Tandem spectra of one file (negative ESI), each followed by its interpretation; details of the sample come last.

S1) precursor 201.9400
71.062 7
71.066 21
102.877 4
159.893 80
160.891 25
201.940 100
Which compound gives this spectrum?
Reads as inorganic or metal-containing ion. Elutes at 2192 s. Energy setting: 21.5.

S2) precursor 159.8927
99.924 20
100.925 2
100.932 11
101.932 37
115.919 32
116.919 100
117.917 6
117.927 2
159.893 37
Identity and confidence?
Reads as inorganic or metal-containing ion. The spectrum may be mixed. Elutes at 2192 s. Energy setting: 21.5.

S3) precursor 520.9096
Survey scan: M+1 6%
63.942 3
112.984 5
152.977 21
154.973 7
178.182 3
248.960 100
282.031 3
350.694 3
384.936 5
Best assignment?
Reads as inorganic or metal-containing ion. Elutes at 2192 s. Energy setting: 21.5.

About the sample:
Organism or sample type: Solanum lycopersicum
MS platform: Thermo Q Exactive Plus Orbitrap
Treatment: control (no waterlogging)
Material: roots
Strain: Moneymaker
Extract: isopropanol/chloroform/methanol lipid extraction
Method: C30 reversed phase, negative mode
Sample: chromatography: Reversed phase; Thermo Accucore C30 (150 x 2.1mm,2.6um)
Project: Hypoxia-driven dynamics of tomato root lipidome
